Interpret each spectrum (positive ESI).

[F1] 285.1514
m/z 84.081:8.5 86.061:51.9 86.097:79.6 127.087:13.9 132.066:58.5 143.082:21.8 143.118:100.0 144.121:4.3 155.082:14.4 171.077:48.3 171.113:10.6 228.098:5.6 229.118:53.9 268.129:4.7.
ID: Low-mass fragments fit 171.113 C8H15N2O2+, 84.081 C5H10N+. RT 1.8 min.

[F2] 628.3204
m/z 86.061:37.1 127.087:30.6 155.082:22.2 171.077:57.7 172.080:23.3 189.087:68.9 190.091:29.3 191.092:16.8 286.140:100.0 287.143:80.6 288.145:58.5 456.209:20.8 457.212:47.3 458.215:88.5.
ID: Tentative composition C27H44N7O10+. What was isolated is the M+2 isotope of that ion. RT 2.0 min.

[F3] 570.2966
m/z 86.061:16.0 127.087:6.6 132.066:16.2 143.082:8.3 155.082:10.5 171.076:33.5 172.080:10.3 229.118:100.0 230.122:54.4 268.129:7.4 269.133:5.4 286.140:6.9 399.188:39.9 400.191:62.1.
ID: Ion C25H41N6O9+, likely [M+H]+ of C25H40N6O9; structure open. What was isolated is the M+1 isotope of that ion. RT 2.2 min.

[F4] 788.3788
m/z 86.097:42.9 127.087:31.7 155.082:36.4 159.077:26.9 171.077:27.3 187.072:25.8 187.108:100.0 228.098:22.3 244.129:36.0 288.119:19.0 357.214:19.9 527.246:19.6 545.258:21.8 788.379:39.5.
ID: Low-mass fragments fit 171.077 C7H11N2O3+, 159.077 C6H11N2O3+, 155.082 C7H11N2O2+, 127.087 C6H11N2O+, 86.097 C5H12N+. Possible markers: 86.097 (leucine or isoleucine immonium). RT 2.3 min.

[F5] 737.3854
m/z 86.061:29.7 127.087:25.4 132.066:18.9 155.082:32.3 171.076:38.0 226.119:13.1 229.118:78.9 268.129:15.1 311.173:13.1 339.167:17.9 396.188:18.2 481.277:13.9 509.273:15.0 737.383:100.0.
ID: Low-mass fragments fit 171.076 C7H11N2O3+, 155.082 C7H11N2O2+, 132.066 C5H10NO3+, 127.087 C6H11N2O+, 86.061 C4H8NO+. RT 2.4 min.

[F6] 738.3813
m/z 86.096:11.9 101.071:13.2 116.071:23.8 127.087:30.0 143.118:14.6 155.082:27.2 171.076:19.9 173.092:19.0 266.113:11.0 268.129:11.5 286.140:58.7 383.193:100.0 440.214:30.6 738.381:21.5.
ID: Candidate ion formulas, none certain: C36H56N3O13+, score 0.12. Low-mass fragments fit 173.092 C7H13N2O3+, 171.076 C7H11N2O3+, 155.082 C7H11N2O2+, 143.118 C7H15N2O+, 127.087 C6H11N2O+, 116.071 C5H10NO2+, 101.071 C4H9N2O+, 86.096 C5H12N+. RT 2.5 min.

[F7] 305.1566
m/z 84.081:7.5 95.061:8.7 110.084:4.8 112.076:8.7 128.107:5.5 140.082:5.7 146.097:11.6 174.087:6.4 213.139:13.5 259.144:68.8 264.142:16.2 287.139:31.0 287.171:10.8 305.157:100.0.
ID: Low-mass fragments fit 174.087 C6H12N3O3+, 146.097 C10H12N+, 140.082 C6H10N3O+, 128.107 C7H14NO+, 95.061 C5H7N2+, 84.081 C5H10N+. RT 2.5 min.

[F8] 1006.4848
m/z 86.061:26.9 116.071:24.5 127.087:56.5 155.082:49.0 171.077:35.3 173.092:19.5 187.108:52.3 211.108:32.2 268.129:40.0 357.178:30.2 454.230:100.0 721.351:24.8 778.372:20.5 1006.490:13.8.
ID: Low-mass fragments fit 173.092 C7H13N2O3+, 171.077 C7H11N2O3+, 155.082 C7H11N2O2+, 127.087 C6H11N2O+, 116.071 C5H10NO2+, 86.061 C4H8NO+. RT 2.6 min.

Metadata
Organism or sample type: Alteromonas
Acquired on: Q Exactive
Genotype: wild type
Extract: PPL SPE, not acidified
Medium: iron-supplemented medium
Study: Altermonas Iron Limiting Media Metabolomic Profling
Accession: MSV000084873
